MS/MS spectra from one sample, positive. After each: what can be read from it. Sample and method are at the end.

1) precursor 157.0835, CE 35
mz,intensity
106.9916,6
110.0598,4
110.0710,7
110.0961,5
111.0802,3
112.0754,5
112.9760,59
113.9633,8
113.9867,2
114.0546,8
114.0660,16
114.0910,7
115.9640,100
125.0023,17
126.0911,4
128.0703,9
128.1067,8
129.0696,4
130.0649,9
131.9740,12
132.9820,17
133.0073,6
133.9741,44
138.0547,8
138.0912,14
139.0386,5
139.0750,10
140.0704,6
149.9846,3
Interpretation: Best ion formula, uncertain: C6H14NaO3+. This spectrum alone may not be enough to confirm it. Much of the strong signal is not assigned to this ion.

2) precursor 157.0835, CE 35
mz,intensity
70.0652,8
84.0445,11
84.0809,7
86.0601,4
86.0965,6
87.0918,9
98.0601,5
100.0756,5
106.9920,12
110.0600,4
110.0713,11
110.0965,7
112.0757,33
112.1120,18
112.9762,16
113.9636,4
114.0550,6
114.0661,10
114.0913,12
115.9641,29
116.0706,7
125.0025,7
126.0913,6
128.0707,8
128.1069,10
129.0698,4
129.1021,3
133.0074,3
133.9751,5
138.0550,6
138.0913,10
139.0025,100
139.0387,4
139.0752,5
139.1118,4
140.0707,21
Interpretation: Best ion formula, uncertain: C6H14NaO3+. This spectrum alone may not be enough to confirm it. Much of the strong signal is not assigned to this ion.

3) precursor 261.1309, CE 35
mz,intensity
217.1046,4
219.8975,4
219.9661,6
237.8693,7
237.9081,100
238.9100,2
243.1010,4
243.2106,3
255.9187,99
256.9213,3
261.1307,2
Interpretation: Reads as inorganic or metal-containing ion. Confidence 0.80.

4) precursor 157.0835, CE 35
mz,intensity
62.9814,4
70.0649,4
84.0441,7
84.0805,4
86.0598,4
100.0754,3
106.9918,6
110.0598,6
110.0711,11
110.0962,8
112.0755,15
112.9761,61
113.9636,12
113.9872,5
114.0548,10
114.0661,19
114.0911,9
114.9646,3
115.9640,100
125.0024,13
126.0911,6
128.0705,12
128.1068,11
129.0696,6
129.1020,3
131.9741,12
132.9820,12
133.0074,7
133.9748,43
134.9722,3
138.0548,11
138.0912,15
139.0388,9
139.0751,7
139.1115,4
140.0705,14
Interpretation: Best ion formula, uncertain: C6H14NaO3+. This spectrum alone may not be enough to confirm it. Much of the strong signal is not assigned to this ion.

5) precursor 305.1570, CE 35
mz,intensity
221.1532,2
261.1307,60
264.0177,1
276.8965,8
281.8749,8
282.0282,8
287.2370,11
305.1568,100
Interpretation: Tentatively Hexaethylene glycol, OCCOCCOCCOCCOCCOCCO (C12H26O7, [M+Na]+). Confidence 0.62.
Peaks: 261.1307: C10H22NaO6+ loss of C2H4O; 305.1568: C12H26NaO7+ precursor
Ranked candidates for C12H26O7 [M+Na]+: Hexaethylene glycol, OCCOCCOCCOCCOCCOCCO, p=0.62; not listed, p=0.38

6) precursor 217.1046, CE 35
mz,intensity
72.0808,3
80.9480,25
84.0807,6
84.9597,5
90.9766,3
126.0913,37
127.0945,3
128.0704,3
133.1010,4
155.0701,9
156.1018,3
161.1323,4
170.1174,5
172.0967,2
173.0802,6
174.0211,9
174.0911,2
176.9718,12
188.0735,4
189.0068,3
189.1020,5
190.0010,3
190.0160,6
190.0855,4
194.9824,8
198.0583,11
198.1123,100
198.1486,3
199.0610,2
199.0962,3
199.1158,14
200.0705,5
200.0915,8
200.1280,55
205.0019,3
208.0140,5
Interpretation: Best ion formula, uncertain: C10H17O5+. This spectrum alone may not be enough to confirm it. Much of the strong signal is not assigned to this ion.

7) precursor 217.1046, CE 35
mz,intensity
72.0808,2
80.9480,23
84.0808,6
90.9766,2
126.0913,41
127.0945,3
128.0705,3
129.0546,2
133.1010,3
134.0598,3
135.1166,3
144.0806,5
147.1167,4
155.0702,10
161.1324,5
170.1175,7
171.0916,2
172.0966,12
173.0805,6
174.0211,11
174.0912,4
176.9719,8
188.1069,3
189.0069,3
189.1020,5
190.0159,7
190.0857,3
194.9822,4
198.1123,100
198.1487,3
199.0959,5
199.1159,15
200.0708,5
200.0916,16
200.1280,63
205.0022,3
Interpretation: Best ion formula, uncertain: C10H17O5+. This spectrum alone may not be enough to confirm it. Much of the strong signal is not assigned to this ion.

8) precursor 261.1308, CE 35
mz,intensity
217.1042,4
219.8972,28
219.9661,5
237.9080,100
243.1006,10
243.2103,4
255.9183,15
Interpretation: Reads as inorganic or metal-containing ion. Confidence 0.80.
